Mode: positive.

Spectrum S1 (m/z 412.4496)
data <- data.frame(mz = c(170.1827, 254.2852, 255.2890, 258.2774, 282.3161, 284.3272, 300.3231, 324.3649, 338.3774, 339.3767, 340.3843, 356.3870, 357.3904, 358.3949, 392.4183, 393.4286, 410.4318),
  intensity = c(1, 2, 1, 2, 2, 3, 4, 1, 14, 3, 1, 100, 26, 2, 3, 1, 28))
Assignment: Best ion formula, uncertain: C27H58NO+. This scan alone may not settle the call. It comes off at 10.7 min.

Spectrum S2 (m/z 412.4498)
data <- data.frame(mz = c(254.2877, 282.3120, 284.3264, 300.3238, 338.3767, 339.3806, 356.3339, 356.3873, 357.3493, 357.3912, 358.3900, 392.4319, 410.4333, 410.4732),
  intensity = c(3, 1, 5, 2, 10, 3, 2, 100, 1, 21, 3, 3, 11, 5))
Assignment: Best ion formula, uncertain: C27H58NO+. This scan alone may not settle the call. It comes off at 10.7 min.

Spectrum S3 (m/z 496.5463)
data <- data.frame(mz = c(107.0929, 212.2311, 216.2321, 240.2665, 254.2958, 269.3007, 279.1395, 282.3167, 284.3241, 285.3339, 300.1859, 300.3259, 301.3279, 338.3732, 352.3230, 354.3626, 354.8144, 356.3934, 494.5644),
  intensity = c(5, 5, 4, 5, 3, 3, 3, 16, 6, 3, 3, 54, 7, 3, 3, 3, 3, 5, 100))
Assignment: Best ion formula, uncertain: C33H70NO+. This scan alone may not settle the call. It comes off at 10.7 min.

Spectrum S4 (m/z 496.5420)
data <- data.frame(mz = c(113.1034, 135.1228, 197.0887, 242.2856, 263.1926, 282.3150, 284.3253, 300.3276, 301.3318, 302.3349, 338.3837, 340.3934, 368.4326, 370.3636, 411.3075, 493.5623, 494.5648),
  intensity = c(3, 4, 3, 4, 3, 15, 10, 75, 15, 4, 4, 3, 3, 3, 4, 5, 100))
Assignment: The ion is C33H70NO+. It comes off at 10.8 min.

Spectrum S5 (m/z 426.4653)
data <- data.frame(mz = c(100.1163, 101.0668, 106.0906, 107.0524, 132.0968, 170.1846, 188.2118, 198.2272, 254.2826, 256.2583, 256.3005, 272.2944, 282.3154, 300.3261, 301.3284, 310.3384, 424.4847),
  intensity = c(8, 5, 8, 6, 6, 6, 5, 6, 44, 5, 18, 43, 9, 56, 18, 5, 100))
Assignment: Best ion formula, uncertain: C28H60NO+. This scan alone may not settle the call. It comes off at 10.8 min.

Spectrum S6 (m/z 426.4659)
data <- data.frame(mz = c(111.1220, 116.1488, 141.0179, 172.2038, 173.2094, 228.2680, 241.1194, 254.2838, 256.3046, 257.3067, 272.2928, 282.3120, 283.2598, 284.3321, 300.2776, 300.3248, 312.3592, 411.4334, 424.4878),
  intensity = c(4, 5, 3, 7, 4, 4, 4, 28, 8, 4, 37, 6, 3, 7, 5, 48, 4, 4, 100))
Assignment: Best ion formula, uncertain: C28H60NO+. This scan alone may not settle the call. It comes off at 10.8 min.

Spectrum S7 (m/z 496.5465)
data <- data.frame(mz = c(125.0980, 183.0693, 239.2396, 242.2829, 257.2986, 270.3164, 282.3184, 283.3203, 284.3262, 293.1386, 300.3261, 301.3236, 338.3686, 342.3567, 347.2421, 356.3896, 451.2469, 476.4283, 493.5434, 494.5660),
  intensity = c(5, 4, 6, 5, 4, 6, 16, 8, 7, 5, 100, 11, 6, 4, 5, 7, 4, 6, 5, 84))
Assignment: Best ion formula, uncertain: C33H70NO+. This scan alone may not settle the call. It comes off at 10.8 min.

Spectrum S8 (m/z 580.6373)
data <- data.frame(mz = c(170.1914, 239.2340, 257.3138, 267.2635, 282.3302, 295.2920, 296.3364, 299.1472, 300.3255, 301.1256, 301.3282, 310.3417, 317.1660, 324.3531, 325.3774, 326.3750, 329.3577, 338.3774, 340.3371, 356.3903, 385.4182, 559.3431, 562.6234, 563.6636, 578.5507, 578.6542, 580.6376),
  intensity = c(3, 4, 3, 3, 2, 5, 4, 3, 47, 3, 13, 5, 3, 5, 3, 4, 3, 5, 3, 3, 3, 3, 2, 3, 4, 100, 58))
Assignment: Best ion formula, uncertain: C39H82NO+. This scan alone may not settle the call. It comes off at 10.8 min.

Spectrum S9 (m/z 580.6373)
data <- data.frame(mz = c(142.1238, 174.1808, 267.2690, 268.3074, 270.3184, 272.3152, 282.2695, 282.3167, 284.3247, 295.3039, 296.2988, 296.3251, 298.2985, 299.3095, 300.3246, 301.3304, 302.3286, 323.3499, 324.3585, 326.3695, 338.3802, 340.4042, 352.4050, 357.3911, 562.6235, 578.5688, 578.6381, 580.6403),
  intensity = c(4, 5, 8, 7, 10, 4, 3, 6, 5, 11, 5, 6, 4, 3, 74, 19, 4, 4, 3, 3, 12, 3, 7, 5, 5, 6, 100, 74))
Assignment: Best ion formula, uncertain: C39H82NO+. This scan alone may not settle the call. It comes off at 10.8 min.

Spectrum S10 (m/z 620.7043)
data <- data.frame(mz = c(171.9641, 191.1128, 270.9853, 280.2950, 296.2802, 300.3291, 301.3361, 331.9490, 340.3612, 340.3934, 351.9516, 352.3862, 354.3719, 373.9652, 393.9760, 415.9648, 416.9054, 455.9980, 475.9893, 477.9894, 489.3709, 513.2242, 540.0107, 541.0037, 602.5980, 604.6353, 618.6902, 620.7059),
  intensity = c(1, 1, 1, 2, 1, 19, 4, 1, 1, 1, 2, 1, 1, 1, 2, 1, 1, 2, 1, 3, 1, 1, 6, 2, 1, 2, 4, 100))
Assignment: Likely inorganic or metal-containing ion. This scan alone may not settle the call. It comes off at 10.9 min.

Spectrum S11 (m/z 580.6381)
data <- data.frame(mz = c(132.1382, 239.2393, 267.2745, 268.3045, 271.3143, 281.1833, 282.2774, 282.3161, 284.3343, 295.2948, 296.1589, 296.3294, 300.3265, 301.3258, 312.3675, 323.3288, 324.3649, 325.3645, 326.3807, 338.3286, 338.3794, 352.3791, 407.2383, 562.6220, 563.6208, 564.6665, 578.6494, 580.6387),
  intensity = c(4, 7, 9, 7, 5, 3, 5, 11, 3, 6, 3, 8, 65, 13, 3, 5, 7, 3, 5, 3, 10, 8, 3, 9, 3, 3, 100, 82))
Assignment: Best ion formula, uncertain: C39H82NO+. This scan alone may not settle the call. It comes off at 10.9 min.

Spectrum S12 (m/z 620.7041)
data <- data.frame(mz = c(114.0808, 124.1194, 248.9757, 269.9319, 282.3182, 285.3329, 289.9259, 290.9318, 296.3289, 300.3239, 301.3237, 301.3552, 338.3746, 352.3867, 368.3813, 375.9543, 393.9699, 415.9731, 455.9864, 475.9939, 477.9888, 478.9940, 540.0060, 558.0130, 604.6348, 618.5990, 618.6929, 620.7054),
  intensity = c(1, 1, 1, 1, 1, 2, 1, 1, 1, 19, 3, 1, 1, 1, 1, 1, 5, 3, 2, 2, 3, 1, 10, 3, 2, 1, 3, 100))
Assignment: Likely inorganic or metal-containing ion. This scan alone may not settle the call. It comes off at 10.9 min.

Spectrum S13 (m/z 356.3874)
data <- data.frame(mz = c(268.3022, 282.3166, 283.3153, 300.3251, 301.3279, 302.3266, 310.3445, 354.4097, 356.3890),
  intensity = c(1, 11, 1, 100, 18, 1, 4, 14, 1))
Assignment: Losses from the precursor: C4H8 to 300.3251. Formula candidates: C23H50NO+ 0.74. If right, neutral C23H49NO, [M+H]+. Under C23H50NO+: fragments: 300.3251 C19H42NO+, 282.3166 C19H40N+. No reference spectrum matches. It comes off at 10.9 min.

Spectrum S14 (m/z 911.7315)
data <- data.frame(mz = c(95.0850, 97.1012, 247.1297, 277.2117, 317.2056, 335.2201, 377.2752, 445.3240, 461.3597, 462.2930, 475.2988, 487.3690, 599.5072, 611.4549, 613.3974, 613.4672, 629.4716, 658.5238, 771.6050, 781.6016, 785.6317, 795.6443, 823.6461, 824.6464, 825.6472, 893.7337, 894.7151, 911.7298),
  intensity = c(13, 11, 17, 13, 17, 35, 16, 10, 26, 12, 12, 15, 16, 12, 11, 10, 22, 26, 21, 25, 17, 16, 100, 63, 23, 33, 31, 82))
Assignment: Fragments with one fitting formula: 97.1012 C7H13+, 95.0850 C7H11+. Formula: undetermined. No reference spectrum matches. It comes off at 10.9 min.

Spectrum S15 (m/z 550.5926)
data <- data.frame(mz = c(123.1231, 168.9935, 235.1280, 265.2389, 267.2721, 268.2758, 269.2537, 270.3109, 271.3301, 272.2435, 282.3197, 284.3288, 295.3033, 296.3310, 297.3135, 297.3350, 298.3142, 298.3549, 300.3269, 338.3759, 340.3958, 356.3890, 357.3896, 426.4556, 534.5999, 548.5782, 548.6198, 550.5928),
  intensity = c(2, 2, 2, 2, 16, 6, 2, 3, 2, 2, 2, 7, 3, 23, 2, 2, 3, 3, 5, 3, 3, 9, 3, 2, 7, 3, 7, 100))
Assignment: Best ion formula, uncertain: C37H76NO+. This scan alone may not settle the call. It comes off at 11.2 min.

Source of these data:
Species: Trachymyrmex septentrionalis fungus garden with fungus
Mass spectrometer: maXis
Method: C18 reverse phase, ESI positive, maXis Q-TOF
Strain: JKS1884
Material: fungus garden
Extract: dichloromethane-methanol 2:1
Study: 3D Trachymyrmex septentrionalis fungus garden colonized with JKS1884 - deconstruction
